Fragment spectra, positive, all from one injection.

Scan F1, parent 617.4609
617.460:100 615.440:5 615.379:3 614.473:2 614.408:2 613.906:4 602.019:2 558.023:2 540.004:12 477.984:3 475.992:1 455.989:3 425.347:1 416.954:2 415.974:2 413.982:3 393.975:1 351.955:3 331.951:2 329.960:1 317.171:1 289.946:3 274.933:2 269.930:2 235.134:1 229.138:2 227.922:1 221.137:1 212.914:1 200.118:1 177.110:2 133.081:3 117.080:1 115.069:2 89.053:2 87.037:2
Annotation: The ion is C32H66NaO9+. Another ion of the same compound would help confirm this. It comes off at 5.7 min.

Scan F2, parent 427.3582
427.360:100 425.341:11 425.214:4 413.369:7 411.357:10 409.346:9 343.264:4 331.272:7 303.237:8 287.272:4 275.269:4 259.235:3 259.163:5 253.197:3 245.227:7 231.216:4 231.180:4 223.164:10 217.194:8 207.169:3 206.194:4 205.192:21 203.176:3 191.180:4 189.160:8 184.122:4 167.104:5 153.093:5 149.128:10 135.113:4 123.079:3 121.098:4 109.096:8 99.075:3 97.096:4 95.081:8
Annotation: Tentative composition C29H47O2+. It comes off at 5.7 min.

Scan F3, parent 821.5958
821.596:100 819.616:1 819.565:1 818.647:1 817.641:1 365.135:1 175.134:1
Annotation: Tentative composition C42H86NaO13+. Another ion of the same compound would help confirm this. It comes off at 6.0 min.

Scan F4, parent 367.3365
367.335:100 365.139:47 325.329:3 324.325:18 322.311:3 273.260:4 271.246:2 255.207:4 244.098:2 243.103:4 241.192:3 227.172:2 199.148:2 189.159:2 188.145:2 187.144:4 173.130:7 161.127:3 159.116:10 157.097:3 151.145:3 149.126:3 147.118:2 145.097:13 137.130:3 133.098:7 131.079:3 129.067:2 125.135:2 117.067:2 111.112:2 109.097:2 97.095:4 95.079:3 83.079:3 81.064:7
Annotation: Tentative composition C27H43+. A better scan would help confirm this. It comes off at 5.7 min.

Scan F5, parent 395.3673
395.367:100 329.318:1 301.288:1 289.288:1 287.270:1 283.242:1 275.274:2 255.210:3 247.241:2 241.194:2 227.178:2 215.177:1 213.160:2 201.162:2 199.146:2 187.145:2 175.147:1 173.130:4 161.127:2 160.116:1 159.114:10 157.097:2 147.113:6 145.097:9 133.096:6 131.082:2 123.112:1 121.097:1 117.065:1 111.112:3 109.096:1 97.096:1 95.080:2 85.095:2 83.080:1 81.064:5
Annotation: Tentative composition C29H47+. A better scan would help confirm this. It comes off at 6.0 min.

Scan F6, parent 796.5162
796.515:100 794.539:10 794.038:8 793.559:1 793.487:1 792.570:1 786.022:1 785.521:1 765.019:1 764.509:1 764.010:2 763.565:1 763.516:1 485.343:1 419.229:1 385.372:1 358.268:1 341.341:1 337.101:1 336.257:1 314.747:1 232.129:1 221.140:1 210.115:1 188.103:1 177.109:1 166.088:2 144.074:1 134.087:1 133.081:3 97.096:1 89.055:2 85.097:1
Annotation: Tentative composition C45H76NNaO7P+. Another ion of the same compound would help confirm this. It comes off at 5.7 min.

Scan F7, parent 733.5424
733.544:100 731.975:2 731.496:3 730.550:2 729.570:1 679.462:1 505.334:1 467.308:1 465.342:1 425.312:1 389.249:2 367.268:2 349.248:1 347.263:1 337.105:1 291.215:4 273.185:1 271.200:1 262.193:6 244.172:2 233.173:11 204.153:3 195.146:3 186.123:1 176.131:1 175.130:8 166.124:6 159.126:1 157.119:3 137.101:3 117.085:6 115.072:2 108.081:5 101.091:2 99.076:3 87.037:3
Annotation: Tentative composition C38H78NaO11+. Another ion of the same compound would help confirm this. It comes off at 6.0 min.

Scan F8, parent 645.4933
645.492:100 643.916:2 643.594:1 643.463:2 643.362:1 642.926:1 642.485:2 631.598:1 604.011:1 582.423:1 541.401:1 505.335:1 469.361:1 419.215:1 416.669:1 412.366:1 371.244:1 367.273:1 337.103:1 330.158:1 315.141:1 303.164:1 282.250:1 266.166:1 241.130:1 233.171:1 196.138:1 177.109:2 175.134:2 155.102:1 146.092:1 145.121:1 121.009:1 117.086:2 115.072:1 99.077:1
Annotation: Tentative composition C34H70NaO9+. Another ion of the same compound would help confirm this. It comes off at 6.1 min.

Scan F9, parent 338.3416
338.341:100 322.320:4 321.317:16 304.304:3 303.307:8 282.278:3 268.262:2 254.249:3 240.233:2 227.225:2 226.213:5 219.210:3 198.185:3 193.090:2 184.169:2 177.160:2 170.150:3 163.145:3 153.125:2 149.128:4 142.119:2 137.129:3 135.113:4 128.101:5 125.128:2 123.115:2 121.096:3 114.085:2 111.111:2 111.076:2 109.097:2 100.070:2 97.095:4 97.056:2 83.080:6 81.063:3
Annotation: Tentatively the lipid FA 22:1 amide (C22H43NO, [M+H]+). It comes off at 5.9 min.

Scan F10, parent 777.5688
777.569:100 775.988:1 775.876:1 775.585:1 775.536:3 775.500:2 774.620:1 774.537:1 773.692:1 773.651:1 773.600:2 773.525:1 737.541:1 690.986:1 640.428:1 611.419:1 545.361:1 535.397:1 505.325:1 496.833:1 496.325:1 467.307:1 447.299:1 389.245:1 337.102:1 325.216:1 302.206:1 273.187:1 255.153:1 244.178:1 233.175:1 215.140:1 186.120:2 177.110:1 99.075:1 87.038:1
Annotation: The ion is C40H82NaO12+. Another ion of the same compound would help confirm this. It comes off at 6.0 min.

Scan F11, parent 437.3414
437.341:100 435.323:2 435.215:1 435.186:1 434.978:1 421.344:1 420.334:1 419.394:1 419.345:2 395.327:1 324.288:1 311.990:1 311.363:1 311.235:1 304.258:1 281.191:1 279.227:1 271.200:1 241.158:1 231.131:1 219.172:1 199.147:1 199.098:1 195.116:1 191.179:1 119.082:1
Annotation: Tentative composition C30H45O2+. A better scan would help confirm this. It comes off at 5.7 min.

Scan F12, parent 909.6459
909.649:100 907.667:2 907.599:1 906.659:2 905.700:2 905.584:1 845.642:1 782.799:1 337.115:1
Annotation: Tentative composition C46H94NaO15+. Another ion of the same compound would help confirm this. It comes off at 6.0 min.

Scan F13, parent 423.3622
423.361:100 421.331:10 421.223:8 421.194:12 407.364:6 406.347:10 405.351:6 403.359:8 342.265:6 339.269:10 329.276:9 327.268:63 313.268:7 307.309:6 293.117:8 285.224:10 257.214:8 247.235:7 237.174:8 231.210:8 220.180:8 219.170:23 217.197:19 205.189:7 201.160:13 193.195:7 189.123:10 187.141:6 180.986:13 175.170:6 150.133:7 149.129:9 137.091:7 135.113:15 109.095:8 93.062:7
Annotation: Tentative composition C30H47O+. A better scan would help confirm this. It comes off at 6.0 min.

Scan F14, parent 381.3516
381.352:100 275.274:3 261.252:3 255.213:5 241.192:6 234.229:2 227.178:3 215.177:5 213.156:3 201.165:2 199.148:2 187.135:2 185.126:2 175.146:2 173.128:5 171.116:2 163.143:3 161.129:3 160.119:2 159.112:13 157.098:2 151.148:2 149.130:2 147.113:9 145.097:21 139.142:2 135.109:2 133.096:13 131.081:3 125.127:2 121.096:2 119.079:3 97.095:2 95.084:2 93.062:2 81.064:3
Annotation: Tentative composition C28H45+. A better scan would help confirm this. It comes off at 5.8 min.

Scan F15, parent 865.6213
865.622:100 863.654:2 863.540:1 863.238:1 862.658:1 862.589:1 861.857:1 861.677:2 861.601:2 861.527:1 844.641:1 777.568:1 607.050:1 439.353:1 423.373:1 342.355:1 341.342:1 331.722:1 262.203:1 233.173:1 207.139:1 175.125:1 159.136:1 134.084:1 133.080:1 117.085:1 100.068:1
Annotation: Tentative composition C44H90NaO14+. Another ion of the same compound would help confirm this. It comes off at 6.0 min.

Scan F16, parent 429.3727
429.373:100[C29H49O2+ (precursor)] 427.350:1 412.364:4 411.362:14[C29H47O+] 393.351:4[C29H45+] 383.371:1 353.318:1[C26H41+] 331.301:1[C23H39O+] 313.284:1 311.294:1[C20H39O2+] 303.262:1 281.218:1 271.204:2[C19H27O+] 253.200:1 247.243:1[C18H31+] 243.172:1[C17H23O+] 239.177:1 235.242:1[C17H31+] 231.173:1[C16H23O+] 229.155:2[C16H21O+] 225.164:1[C17H21+] 217.161:1 215.147:1 203.142:1[C14H19O+] 193.122:1[C12H17O2+] 187.145:1 185.128:1 177.123:1 175.110:2[C12H15O+] 173.130:1[C13H17+] 159.114:1 149.093:1 123.116:1[C9H15+] 121.062:1 95.080:1 81.064:1
Annotation: The ion is C29H49O2+. A better scan would help confirm this. It comes off at 6.1 min.

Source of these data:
Organism: Homo sapiens
Mass spectrometer: maXis
Material: skin
Clinical group: healthy
Study: DrugMetabolism
